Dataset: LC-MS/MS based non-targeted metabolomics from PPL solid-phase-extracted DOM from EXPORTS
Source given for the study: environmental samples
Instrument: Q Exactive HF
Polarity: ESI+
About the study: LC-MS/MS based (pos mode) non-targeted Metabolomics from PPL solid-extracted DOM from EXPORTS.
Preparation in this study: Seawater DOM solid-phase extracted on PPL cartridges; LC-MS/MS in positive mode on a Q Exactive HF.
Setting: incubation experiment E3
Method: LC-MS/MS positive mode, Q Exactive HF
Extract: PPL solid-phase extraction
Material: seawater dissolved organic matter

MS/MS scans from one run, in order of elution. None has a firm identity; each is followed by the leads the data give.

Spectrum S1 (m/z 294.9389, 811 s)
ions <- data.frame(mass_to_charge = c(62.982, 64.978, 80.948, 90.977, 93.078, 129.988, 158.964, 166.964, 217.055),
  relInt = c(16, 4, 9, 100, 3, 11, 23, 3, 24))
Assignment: Reads as inorganic or metal-containing ion. (p = 0.80)

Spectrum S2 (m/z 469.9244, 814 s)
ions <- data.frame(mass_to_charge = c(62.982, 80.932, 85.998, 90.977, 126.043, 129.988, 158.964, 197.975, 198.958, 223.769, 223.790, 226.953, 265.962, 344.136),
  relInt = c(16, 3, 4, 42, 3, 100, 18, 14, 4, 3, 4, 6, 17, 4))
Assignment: Reads as inorganic or metal-containing ion. (p = 0.80)

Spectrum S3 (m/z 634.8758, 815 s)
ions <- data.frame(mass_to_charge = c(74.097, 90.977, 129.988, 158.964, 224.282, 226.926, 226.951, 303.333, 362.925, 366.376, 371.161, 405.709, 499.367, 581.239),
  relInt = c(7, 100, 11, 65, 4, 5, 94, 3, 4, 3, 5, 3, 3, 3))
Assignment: Reads as inorganic or metal-containing ion. (p = 0.80)

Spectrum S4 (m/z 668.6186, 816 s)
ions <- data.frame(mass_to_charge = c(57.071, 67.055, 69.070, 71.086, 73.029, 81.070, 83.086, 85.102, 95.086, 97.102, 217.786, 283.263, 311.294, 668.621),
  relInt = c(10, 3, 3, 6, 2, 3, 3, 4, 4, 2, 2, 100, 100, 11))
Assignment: Composition C41H82NO5+; not identified further.

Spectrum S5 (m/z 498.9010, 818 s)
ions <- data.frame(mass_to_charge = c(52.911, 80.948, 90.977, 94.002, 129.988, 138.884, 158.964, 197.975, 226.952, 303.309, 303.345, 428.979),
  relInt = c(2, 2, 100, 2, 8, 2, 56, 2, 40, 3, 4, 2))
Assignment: Probably not a sample metabolite as such: salt cluster ion, C7H3O10F6Na6+. (p = 0.96)

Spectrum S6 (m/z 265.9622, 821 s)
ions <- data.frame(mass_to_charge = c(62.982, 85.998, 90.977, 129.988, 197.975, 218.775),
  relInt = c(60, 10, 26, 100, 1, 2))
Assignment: Reads as inorganic or metal-containing ion. (p = 0.80)

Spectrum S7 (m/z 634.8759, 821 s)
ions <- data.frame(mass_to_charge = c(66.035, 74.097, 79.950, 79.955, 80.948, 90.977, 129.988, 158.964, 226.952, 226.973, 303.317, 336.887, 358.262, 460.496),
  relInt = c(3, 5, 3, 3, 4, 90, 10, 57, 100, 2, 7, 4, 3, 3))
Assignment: Reads as inorganic or metal-containing ion. (p = 0.80)

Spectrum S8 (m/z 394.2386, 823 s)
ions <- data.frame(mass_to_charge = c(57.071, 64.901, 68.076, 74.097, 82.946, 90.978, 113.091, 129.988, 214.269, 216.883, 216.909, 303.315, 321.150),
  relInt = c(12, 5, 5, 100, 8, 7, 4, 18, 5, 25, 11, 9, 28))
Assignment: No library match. Tentative formulas, best first: C25H32NO3+ (32% of fragment height). By mass alone: 74.097 C4H12N+.

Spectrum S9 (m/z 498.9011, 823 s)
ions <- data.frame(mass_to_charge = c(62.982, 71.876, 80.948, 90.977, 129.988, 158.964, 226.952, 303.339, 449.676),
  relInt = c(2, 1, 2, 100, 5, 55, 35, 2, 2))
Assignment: Probably not a sample metabolite as such: salt cluster ion, C7H3O10F6Na6+. (p = 0.96)

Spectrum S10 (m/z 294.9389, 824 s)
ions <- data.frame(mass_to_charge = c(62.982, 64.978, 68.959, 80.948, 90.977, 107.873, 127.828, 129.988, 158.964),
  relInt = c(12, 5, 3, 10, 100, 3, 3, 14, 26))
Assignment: Reads as inorganic or metal-containing ion. (p = 0.80)

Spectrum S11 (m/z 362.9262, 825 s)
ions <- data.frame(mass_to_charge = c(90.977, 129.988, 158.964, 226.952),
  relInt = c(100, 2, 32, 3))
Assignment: Probably not a sample metabolite as such: salt cluster ion, C5H5O10Na6+. (p = 0.94)

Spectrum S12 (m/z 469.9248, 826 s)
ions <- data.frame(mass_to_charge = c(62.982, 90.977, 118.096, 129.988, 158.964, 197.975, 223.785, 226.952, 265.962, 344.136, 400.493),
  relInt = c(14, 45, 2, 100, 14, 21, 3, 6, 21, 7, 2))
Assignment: Reads as inorganic or metal-containing ion. (p = 0.80)

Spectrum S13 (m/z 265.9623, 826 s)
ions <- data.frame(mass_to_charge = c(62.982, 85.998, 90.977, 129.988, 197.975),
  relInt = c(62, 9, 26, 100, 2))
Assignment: Reads as inorganic or metal-containing ion. (p = 0.80)

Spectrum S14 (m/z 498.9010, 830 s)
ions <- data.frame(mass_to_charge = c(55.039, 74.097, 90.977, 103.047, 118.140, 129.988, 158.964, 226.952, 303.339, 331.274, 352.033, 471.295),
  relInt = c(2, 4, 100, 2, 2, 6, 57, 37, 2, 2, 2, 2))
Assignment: Probably not a sample metabolite as such: salt cluster ion, C7H3O10F6Na6+. (p = 0.96)

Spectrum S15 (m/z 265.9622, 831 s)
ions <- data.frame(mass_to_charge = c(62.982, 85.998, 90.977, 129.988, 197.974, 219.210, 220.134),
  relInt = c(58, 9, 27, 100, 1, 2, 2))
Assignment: Reads as inorganic or metal-containing ion. (p = 0.80)

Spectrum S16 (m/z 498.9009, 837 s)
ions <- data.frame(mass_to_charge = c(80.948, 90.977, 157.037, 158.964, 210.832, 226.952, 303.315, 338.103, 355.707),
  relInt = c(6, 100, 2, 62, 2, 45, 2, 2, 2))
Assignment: Probably not a sample metabolite as such: salt cluster ion, C7H3O10F6Na6+. (p = 0.96)

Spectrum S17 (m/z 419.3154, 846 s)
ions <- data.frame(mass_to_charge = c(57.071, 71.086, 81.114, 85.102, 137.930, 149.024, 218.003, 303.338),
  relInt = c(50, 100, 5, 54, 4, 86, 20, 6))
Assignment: C26H43O4+; most likely C26H42O4 as [M+H]+. No structure assigned. Class: Benzene and substituted derivatives. (p = 0.97).
Peaks: 149.024 = C8H5O3+; 85.102 = C6H13+; 71.086 = C5H11+; 57.071 = C4H9+
Possible structures for C26H42O4 [M+H]+ (probability): Diisononyl phthalate, CC(C)CCCCCCOC(=O)c1ccccc1C(=O)OCCCCCCC(C)C, p=0.30; Bis(3,5,5-trimethylhexyl) phthalate, CC(CCOC(=O)c1ccccc1C(=O)OCCC(C)CC(C)(C)C)CC(C)(C)C, p=0.05; bis(2,4-dimethylheptyl) benzene-1,2-dicarboxylate, CCCC(C)CC(C)COC(=O)c1ccccc1C(=O)OCC(C)CC(C)CCC, p=0.03; not listed, p=0.62

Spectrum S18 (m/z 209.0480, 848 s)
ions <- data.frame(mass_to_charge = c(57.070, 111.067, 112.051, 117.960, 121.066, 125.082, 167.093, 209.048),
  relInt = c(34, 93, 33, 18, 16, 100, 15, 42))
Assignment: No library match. No confident formula. By mass alone: 111.067 C4H7N4+, 57.070 C4H9+.

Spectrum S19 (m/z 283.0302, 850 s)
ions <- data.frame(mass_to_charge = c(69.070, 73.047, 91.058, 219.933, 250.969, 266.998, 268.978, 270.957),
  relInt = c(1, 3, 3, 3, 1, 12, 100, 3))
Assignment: Reads as inorganic or metal-containing ion. (p = 0.80)

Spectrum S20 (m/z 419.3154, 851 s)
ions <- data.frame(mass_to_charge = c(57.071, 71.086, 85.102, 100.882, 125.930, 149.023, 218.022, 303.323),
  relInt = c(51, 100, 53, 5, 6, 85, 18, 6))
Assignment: C26H43O4+; most likely C26H42O4 as [M+H]+. No structure assigned. Class: Benzene and substituted derivatives. (p = 0.97).
Peaks: 149.023 = C8H5O3+; 85.102 = C6H13+; 71.086 = C5H11+; 57.071 = C4H9+
Possible structures for C26H42O4 [M+H]+ (probability): Diisononyl phthalate, CC(C)CCCCCCOC(=O)c1ccccc1C(=O)OCCCCCCC(C)C, p=0.30; Bis(3,5,5-trimethylhexyl) phthalate, CC(CCOC(=O)c1ccccc1C(=O)OCCC(C)CC(C)(C)C)CC(C)(C)C, p=0.05; bis(2,4-dimethylheptyl) benzene-1,2-dicarboxylate, CCCC(C)CC(C)COC(=O)c1ccccc1C(=O)OCC(C)CC(C)CCC, p=0.03; not listed, p=0.62

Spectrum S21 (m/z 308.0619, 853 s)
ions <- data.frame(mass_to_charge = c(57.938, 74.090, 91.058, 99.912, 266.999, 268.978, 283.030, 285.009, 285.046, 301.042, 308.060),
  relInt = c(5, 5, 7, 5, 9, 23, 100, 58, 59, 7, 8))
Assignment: Reads as metal adduct ion. (p = 0.62)

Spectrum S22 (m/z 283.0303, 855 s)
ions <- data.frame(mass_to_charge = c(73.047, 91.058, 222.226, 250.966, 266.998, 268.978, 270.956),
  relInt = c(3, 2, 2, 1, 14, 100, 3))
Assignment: Reads as inorganic or metal-containing ion. (p = 0.80)

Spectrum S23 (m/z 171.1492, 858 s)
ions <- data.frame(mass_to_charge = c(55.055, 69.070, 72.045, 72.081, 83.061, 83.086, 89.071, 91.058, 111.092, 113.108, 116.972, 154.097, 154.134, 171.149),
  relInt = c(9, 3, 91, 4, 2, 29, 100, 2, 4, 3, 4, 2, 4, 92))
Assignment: C9H19N2O+; most likely C9H18N2O as [M+H]+. No structure assigned. (p = 0.90).
Peaks: 171.149 = C9H19N2O+ precursor; 111.092 = C6H11N2+ (C3H8O lost); 89.071 = C3H9N2O+ (C6H10 lost); 83.086 = C6H11+ (C3H8N2O lost); 72.045 = C3H6NO+ (C6H13N lost); 55.055 = C4H7+ (C5H12N2O lost)
Possible structures for C9H18N2O [M+H]+ (probability): 3-Cyclohexyl-1,1-dimethylurea, CN(C)C(=O)NC1CCCCC1, p=0.14; not listed, p=0.86

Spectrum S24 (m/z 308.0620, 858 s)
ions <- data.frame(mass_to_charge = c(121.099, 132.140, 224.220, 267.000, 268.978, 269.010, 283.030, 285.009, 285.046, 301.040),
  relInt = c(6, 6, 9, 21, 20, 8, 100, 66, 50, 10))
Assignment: Reads as metal adduct ion. (p = 0.62)

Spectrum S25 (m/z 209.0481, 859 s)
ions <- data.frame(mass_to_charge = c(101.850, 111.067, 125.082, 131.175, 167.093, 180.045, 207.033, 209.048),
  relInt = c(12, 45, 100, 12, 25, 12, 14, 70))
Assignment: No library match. No confident formula. By mass alone: 111.067 C4H7N4+.

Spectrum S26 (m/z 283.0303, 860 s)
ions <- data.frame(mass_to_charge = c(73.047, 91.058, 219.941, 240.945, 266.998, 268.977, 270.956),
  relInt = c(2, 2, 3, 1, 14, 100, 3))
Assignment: Reads as inorganic or metal-containing ion. (p = 0.80)

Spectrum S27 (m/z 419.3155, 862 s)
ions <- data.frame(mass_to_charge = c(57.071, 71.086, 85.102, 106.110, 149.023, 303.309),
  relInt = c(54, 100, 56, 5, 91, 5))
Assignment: C26H43O4+; most likely C26H42O4 as [M+H]+. No structure assigned. Class: Benzene and substituted derivatives. (p = 0.98).
Peaks: 149.023 = C8H5O3+; 85.102 = C6H13+; 71.086 = C5H11+; 57.071 = C4H9+
Possible structures for C26H42O4 [M+H]+ (probability): Diisononyl phthalate, CC(C)CCCCCCOC(=O)c1ccccc1C(=O)OCCCCCCC(C)C, p=0.30; Bis(3,5,5-trimethylhexyl) phthalate, CC(CCOC(=O)c1ccccc1C(=O)OCCC(C)CC(C)(C)C)CC(C)(C)C, p=0.05; bis(2,4-dimethylheptyl) benzene-1,2-dicarboxylate, CCCC(C)CC(C)COC(=O)c1ccccc1C(=O)OCC(C)CC(C)CCC, p=0.03; not listed, p=0.62

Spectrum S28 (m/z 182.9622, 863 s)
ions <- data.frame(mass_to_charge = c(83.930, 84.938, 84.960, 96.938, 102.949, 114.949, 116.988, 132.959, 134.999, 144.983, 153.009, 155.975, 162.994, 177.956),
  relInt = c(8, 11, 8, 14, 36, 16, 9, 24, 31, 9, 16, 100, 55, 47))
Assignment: Reads as inorganic or metal-containing ion. (p = 0.80)

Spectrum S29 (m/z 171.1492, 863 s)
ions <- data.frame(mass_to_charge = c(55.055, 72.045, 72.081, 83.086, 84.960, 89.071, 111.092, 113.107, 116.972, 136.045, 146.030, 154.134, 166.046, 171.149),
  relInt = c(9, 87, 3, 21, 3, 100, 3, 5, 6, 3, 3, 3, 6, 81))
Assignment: C9H19N2O+; most likely C9H18N2O as [M+H]+. No structure assigned. (p = 0.89).
Peaks: 171.149 = C9H19N2O+ precursor; 113.107 = C6H13N2+ (C3H6O lost); 89.071 = C3H9N2O+ (C6H10 lost); 83.086 = C6H11+ (C3H8N2O lost); 72.045 = C3H6NO+ (C6H13N lost); 55.055 = C4H7+ (C5H12N2O lost)
Possible structures for C9H18N2O [M+H]+ (probability): 3-Cyclohexyl-1,1-dimethylurea, CN(C)C(=O)NC1CCCCC1, p=0.14; not listed, p=0.86
